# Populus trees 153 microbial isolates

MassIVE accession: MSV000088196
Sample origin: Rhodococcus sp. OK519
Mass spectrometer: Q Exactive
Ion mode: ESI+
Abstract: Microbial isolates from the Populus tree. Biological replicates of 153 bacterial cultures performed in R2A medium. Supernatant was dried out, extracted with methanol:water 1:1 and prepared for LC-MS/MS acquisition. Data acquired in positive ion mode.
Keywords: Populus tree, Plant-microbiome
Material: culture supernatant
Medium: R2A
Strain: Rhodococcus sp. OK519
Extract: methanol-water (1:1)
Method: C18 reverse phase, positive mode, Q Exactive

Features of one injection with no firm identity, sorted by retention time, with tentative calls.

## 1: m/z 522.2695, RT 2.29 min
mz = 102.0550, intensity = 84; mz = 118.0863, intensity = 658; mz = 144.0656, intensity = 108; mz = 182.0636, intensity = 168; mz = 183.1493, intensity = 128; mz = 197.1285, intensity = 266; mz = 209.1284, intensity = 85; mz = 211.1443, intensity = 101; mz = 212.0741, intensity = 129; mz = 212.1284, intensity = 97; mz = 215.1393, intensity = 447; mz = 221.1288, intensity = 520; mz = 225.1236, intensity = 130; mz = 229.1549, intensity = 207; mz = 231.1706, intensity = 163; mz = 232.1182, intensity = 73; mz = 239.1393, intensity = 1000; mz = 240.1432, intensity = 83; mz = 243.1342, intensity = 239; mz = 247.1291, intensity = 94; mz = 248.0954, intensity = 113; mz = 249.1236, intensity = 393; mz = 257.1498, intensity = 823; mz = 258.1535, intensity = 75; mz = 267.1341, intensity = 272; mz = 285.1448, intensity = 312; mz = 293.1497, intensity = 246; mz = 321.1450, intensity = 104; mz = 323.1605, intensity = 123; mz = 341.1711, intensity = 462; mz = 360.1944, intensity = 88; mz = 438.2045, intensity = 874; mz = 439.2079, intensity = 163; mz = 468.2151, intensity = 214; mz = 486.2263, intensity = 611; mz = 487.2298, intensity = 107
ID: Low-mass fragments fit 144.0656 C6H10NO3+, 118.0863 C5H12NO2+, 102.0550 C4H8NO2+.

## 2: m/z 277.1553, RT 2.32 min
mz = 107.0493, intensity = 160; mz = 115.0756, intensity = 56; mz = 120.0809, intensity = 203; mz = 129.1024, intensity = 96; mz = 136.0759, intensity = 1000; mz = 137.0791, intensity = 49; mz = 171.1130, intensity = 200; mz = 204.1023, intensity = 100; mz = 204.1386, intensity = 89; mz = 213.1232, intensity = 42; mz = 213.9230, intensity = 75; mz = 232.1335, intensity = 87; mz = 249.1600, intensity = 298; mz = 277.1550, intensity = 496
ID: Tentatively Cyclo(Tyr-Leu), CC(C)CC1NC(=O)C(Cc2ccc(O)cc2)NC1=O or a related isomer (C15H20N2O3, [M+H]+). Likely class: Carboxylic acids and derivatives.
Peak formulas, by exact mass: 277.1550: C15H21N2O3+ (precursor) | 249.1600: C14H21N2O2+ loss of CO | 232.1335: C14H18NO2+ loss of CH3NO | 213.1232: C10H17N2O3+ loss of C5H4 | 204.1386: C13H18NO+ loss of C2H3NO2 | 204.1023: C12H14NO2+ loss of C3H7NO | 171.1130: C8H15N2O2+ | 136.0759: C8H10NO+ | 129.1024: C6H13N2O+ | 120.0809: C8H10N+ | 115.0756: C6H11O2+ | 107.0493: C7H7O+
Candidates for C15H20N2O3 [M+H]+, with the chance of each: Cyclo(Tyr-Leu), CC(C)CC1NC(=O)C(Cc2ccc(O)cc2)NC1=O, p=50% | CCC(C)C1NC(=O)C(Cc2ccc(O)cc2)NC1=O, p=15% | something else, p=35%

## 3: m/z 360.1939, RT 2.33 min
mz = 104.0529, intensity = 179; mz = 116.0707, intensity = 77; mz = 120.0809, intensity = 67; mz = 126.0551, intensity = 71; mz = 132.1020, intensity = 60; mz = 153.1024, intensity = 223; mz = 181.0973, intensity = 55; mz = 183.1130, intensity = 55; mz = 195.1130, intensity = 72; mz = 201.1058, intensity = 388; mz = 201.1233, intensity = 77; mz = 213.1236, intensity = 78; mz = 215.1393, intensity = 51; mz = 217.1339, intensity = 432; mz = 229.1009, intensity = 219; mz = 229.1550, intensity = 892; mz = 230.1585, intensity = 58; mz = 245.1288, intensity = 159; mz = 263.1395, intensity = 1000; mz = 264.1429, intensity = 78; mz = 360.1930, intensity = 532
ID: Tentative formulas, best first: C16H30N3O4S+ (score 0.55, explains 97%). The first would be C16H29N3O4S as [M+H]+. Assuming C16H30N3O4S+: assigned ions: 263.1395 C14H19N2O3+, 245.1288 C14H17N2O2+, 229.1550 C11H21N2O3+, 229.1009 C10H17N2O2S+, 217.1339 C13H17N2O+, 215.1393 C10H19N2O3+, 213.1236 C10H17N2O3+, 201.1233 C9H17N2O3+, 201.1058 C9H17N2OS+, 195.1130 C10H15N2O2+, 183.1130 C9H15N2O2+, 181.0973 C9H13N2O2+, 153.1024 C8H13N2O+, 132.1020 C6H14NO2+, 126.0551 C6H8NO2+, 120.0809 C8H10N+, 116.0707 C5H10NO2+, 104.0529 C4H10NS+.

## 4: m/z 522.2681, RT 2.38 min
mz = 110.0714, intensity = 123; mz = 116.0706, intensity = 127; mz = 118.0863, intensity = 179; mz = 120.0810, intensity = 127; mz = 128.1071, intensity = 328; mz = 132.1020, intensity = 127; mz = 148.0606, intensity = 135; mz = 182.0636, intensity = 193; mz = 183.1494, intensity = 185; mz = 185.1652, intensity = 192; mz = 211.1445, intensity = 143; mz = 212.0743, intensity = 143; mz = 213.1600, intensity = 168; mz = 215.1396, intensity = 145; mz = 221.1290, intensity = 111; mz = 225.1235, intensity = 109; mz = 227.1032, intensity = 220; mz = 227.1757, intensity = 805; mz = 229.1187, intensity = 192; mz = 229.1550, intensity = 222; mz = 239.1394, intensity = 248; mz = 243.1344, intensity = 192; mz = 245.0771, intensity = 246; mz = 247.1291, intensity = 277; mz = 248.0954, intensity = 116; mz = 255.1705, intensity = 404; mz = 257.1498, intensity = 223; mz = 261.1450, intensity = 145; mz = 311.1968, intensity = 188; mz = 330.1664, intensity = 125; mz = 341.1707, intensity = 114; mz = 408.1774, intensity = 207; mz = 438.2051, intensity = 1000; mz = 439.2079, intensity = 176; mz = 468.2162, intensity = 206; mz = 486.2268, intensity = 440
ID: Low-mass fragments fit 148.0606 C5H10NO4+, 132.1020 C6H14NO2+, 128.1071 C7H14NO+, 120.0810 C8H10N+, 118.0863 C5H12NO2+, 116.0706 C5H10NO2+, 110.0714 C5H8N3+.

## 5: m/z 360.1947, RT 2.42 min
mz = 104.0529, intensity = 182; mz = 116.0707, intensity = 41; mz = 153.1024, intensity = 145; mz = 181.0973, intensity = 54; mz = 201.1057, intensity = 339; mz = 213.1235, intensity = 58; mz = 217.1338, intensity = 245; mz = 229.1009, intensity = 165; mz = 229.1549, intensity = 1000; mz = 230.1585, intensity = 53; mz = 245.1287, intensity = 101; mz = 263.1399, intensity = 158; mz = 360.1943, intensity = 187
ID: Ion C16H30N3O4S+, likely [M+H]+ of C16H29N3O4S; structure open.
Peak formulas, by exact mass: 360.1943: C16H30N3O4S+ (precursor) | 263.1399: C14H19N2O3+ loss of C2H11NOS | 245.1287: C14H17N2O2+ | 229.1549: C11H21N2O3+ | 229.1009: C10H17N2O2S+ | 217.1338: C13H17N2O+ | 213.1235: C10H17N2O3+ | 201.1057: C9H17N2OS+ | 181.0973: C9H13N2O2+ | 153.1024: C8H13N2O+ | 116.0707: C5H10NO2+ | 104.0529: C4H10NS+
Candidates for C16H29N3O4S [M+H]+, with the chance of each: Met-Pro-Ile, CCC(C)C(NC(=O)C1CCCN1C(=O)C(N)CCSC)C(=O)O, p=14% | Met-Pro-Leu, CSCCC(N)C(=O)N1CCCC1C(=O)NC(CC(C)C)C(=O)O, p=14% | something else, p=72%

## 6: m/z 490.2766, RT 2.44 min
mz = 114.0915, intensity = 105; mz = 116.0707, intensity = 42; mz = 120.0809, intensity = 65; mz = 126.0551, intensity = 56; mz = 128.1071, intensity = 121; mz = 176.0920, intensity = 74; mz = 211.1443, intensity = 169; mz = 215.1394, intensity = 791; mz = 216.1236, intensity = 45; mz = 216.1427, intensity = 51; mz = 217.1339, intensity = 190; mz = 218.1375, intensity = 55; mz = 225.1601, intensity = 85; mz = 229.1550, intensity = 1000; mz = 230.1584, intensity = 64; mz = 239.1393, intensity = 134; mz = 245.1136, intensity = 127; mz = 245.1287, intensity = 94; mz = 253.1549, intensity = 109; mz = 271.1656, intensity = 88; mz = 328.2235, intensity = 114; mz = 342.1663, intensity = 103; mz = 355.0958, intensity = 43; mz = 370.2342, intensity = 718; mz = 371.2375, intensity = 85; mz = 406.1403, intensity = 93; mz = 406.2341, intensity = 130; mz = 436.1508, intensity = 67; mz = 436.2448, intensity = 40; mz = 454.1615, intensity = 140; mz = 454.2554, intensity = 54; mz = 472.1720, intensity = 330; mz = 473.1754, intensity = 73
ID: Losses from the precursor: C6H10O5 to 328.2235. Low-mass fragments fit 128.1071 C7H14NO+, 126.0551 C6H8NO2+, 120.0809 C8H10N+, 114.0915 C6H12NO+. Tentative formulas, best first: C22H40N3O9+ (score 0.27, explains 82%).

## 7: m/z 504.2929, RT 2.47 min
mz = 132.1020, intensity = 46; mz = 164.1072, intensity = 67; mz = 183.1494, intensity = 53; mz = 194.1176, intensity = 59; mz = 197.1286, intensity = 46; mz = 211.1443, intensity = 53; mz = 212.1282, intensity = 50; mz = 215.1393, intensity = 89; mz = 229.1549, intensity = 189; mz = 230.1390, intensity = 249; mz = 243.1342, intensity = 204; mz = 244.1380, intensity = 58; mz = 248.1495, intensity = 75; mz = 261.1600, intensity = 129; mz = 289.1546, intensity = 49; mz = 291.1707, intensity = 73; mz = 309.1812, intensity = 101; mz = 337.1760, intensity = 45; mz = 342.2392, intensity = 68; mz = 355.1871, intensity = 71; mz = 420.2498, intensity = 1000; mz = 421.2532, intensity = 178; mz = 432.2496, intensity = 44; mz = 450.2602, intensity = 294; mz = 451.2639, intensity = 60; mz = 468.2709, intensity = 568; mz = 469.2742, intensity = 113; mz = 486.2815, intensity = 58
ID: Losses from the precursor: 2 H2O to 468.2709, 3 H2O to 450.2602. Low-mass fragments fit 164.1072 C10H14NO+. Tentative formulas, best first: C23H42N3O9+ (score 0.12, explains 89%).

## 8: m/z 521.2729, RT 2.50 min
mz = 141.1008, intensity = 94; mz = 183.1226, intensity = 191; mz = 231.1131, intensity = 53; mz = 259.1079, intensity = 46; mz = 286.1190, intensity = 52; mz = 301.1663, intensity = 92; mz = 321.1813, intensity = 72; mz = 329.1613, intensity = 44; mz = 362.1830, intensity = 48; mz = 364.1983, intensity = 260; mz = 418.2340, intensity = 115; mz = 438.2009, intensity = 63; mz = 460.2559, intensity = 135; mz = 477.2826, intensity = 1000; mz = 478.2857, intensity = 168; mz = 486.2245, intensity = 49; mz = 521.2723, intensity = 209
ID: Tentative composition C24H37N6O7+.
Peak formulas, by exact mass: 521.2723: C24H37N6O7+ (precursor) | 477.2826: C23H37N6O5+ loss of CO2 | 460.2559: C23H34N5O5+ loss of CH3NO2 | 418.2340: C22H32N3O5+ | 364.1983: C17H26N5O4+ | 362.1830: C17H24N5O4+ | 329.1613: C17H21N4O3+ | 321.1813: C17H25N2O4+ | 301.1663: C16H21N4O2+ | 286.1190: C15H16N3O3+ | 259.1079: C14H15N2O3+ | 231.1131: C13H15N2O2+

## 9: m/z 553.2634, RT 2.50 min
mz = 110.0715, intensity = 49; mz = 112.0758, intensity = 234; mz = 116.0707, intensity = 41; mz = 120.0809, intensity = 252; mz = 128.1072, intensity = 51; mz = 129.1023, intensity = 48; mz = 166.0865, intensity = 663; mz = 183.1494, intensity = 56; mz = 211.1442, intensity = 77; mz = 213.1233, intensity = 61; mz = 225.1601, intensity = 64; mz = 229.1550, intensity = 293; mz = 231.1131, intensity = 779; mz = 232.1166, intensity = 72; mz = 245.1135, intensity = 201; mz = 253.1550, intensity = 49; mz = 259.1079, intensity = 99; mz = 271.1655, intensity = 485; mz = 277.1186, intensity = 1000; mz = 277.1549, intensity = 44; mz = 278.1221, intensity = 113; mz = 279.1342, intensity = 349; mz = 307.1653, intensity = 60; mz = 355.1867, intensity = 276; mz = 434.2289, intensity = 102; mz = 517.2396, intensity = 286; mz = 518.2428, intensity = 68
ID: Low-mass fragments fit 128.1072 C7H14NO+, 120.0809 C8H10N+, 112.0758 C6H10NO+.

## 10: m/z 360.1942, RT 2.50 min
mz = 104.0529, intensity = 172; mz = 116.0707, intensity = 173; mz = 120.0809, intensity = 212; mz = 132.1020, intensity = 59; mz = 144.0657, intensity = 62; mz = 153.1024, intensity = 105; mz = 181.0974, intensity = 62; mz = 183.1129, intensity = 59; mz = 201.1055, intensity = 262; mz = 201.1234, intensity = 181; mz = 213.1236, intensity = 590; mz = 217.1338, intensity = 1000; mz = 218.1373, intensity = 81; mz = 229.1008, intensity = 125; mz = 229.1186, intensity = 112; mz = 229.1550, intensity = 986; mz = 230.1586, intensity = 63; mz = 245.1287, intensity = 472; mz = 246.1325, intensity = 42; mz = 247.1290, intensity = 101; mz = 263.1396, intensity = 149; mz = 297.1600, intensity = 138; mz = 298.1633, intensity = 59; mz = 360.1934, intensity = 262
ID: Ion C16H30N3O4S+, likely [M+H]+ of C16H29N3O4S; structure open. This scan alone may not settle the call.
Peak formulas, by exact mass: 360.1934: C16H30N3O4S+ (precursor) | 263.1396: C14H19N2O3+ loss of C2H11NOS | 245.1287: C14H17N2O2+ | 229.1550: C11H21N2O3+ | 229.1186: C10H17N2O4+ | 229.1008: C10H17N2O2S+ | 217.1338: C13H17N2O+ | 213.1236: C10H17N2O3+ | 201.1234: C9H17N2O3+ | 201.1055: C9H17N2OS+ | 183.1129: C9H15N2O2+ | 181.0974: C9H13N2O2+ | 153.1024: C8H13N2O+ | 144.0657: C6H10NO3+ | 132.1020: C6H14NO2+ | 120.0809: C8H10N+ | 116.0707: C5H10NO2+ | 104.0529: C4H10NS+

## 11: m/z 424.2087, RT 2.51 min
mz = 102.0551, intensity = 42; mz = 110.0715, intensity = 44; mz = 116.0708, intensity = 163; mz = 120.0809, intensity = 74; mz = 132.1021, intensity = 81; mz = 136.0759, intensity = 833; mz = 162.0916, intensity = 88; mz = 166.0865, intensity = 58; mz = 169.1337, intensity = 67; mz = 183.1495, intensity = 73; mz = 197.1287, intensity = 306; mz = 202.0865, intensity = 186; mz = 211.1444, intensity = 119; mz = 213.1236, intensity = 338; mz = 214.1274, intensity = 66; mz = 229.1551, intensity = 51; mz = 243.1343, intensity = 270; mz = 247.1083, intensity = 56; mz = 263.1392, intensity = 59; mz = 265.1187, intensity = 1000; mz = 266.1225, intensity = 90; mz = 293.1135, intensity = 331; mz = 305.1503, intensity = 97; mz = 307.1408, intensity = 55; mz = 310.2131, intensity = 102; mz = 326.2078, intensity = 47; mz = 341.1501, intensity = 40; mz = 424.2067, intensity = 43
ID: Tentatively Tyr-Leu-Glu, CC(C)CC(NC(=O)C(N)Cc1ccc(O)cc1)C(=O)NC(CCC(=O)O)C(=O)O or a related isomer (C20H29N3O7, [M+H]+).
Peak formulas, by exact mass: 424.2067: C20H30N3O7+ (precursor) | 341.1501: C19H21N2O4+ loss of CH9NO3 | 326.2078: C16H28N3O4+ loss of C4H2O3 | 310.2131: C16H28N3O3+ | 305.1503: C16H21N2O4+ | 293.1135: C14H17N2O5+ | 265.1187: C13H17N2O4+ | 263.1392: C14H19N2O3+ | 247.1083: C13H15N2O3+ | 243.1343: C11H19N2O4+ | 229.1551: C11H21N2O3+ | 213.1236: C10H17N2O3+ | 211.1444: C11H19N2O2+ | 202.0865: C12H12NO2+ | 197.1287: C10H17N2O2+ | 183.1495: C10H19N2O+ | 169.1337: C9H17N2O+ | 166.0865: C9H12NO2+ | 162.0916: C10H12NO+ | 136.0759: C8H10NO+ | 132.1021: C6H14NO2+ | 120.0809: C8H10N+ | 116.0708: C5H10NO2+ | 110.0715: C5H8N3+ | 102.0551: C4H8NO2+

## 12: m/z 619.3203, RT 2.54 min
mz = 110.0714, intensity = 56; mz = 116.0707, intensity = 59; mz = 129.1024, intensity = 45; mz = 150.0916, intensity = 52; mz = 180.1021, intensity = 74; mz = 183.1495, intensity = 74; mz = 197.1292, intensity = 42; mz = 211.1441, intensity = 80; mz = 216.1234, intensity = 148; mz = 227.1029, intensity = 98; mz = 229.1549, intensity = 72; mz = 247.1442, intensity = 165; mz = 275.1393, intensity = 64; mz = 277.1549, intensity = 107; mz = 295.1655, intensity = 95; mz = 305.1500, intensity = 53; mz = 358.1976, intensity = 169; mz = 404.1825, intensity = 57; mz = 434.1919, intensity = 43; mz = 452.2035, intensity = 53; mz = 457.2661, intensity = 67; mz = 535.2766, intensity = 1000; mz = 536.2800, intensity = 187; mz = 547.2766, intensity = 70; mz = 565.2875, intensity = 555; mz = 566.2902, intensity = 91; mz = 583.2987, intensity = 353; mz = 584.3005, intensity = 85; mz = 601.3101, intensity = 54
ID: Losses from the precursor: 2 H2O to 583.2987, 3 H2O to 565.2875. Low-mass fragments fit 150.0916 C9H12NO+, 116.0707 C5H10NO2+, 110.0714 C5H8N3+.

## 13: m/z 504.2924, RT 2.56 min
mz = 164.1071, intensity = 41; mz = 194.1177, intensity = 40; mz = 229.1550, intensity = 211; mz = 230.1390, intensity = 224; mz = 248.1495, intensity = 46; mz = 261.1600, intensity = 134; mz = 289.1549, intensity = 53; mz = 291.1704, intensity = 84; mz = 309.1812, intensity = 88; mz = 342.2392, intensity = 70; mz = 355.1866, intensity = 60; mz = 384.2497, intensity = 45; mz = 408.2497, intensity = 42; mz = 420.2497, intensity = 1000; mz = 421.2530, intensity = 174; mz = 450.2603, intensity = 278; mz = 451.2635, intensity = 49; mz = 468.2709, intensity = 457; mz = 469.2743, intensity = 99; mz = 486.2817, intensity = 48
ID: Tentative composition C23H42N3O9+.
Peak formulas, by exact mass: 486.2817: C23H40N3O8+ loss of H2O | 468.2709: C23H38N3O7+ loss of 2 H2O | 450.2603: C23H36N3O6+ loss of 3 H2O | 420.2497: C22H34N3O5+ loss of CH8O4 | 408.2497: C21H34N3O5+ loss of C2H8O4 | 384.2497: C19H34N3O5+ | 355.1866: C17H27N2O6+ | 342.2392: C17H32N3O4+ | 309.1812: C16H25N2O4+ | 261.1600: C15H21N2O2+ | 248.1495: C11H22NO5+ | 230.1390: C11H20NO4+ | 229.1550: C11H21N2O3+ | 194.1177: C11H16NO2+ | 164.1071: C10H14NO+

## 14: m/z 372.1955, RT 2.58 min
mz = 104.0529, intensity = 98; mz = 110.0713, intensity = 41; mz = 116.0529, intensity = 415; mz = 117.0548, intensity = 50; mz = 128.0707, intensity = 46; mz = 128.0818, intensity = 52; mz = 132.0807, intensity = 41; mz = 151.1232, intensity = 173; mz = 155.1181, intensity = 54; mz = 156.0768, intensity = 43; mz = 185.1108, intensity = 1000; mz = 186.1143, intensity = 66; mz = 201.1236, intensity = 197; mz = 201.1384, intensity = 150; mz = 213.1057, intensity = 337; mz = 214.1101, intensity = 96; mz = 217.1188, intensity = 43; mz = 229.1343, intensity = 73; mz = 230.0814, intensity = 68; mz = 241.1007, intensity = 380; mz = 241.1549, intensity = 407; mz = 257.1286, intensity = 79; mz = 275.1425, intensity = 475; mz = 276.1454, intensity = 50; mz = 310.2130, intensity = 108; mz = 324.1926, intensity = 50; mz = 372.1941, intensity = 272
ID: Ion C17H30N3O4S+, likely [M+H]+ of C17H29N3O4S; structure open. This scan alone may not settle the call.
Peak formulas, by exact mass: 372.1941: C17H30N3O4S+ (precursor) | 324.1926: C16H26N3O4+ loss of CH4S | 310.2130: C16H28N3O3+ loss of CH2OS | 275.1425: C12H23N2O3S+ loss of C5H7NO | 257.1286: C15H17N2O2+ | 241.1549: C12H21N2O3+ | 241.1007: C11H17N2O2S+ | 229.1343: C14H17N2O+ | 217.1188: C9H17N2O4+ | 213.1057: C10H17N2OS+ | 201.1384: C13H17N2+ | 201.1236: C9H17N2O3+ | 185.1108: C9H17N2S+ | 156.0768: C6H10N3O2+ | 155.1181: C8H15N2O+ | 151.1232: C9H15N2+ | 132.0807: C9H10N+ | 128.0818: C5H10N3O+ | 128.0707: C6H10NO2+ | 116.0529: C5H10NS+ | 110.0713: C5H8N3+ | 104.0529: C4H10NS+

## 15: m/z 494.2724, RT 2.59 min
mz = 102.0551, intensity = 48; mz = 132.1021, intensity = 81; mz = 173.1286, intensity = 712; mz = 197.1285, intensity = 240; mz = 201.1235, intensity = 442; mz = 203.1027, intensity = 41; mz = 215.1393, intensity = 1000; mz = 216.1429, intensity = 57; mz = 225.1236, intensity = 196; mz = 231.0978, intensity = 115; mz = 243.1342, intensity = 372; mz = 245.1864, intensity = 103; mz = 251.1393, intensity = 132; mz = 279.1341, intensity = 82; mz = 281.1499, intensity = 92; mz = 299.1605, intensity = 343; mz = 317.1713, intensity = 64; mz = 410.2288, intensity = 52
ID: Ion C21H40N3O10+, likely [M+H]+ of C21H39N3O10; structure open.
Peak formulas, by exact mass: 410.2288: C20H32N3O6+ loss of CH8O4 | 317.1713: C14H25N2O6+ | 299.1605: C14H23N2O5+ | 251.1393: C13H19N2O3+ | 245.1864: C12H25N2O3+ | 243.1342: C11H19N2O4+ | 231.0978: C9H15N2O5+ | 225.1236: C11H17N2O3+ | 215.1393: C10H19N2O3+ | 203.1027: C8H15N2O4+ | 201.1235: C9H17N2O3+ | 197.1285: C10H17N2O2+ | 173.1286: C8H17N2O2+ | 132.1021: C6H14NO2+ | 102.0551: C4H8NO2+

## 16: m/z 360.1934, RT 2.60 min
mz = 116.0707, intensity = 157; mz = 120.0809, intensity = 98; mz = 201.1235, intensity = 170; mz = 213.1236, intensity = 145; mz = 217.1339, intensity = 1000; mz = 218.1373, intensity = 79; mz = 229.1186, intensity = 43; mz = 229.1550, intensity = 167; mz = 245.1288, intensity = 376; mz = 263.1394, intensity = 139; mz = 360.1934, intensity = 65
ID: Likely Pro-Phe-Pro, O=C(NC(Cc1ccccc1)C(=O)N1CCCC1C(=O)O)C1CCCN1 or a close isomer (C19H25N3O4, [M+H]+). Likely class: Polypeptides.
Peak formulas, by exact mass: 360.1934: C19H26N3O4+ (precursor) | 263.1394: C14H19N2O3+ loss of C5H7NO | 245.1288: C14H17N2O2+ | 229.1550: C11H21N2O3+ | 229.1186: C10H17N2O4+ | 217.1339: C13H17N2O+ | 213.1236: C10H17N2O3+ | 201.1235: C9H17N2O3+ | 120.0809: C8H10N+ | 116.0707: C5H10NO2+
Candidates for C19H25N3O4 [M+H]+, with the chance of each: Pro-Phe-Pro, O=C(NC(Cc1ccccc1)C(=O)N1CCCC1C(=O)O)C1CCCN1, p=74% | Phe-Pro-Pro, NC(Cc1ccccc1)C(=O)N1CCCC1C(=O)N1CCCC1C(=O)O, p=8% | something else, p=18%
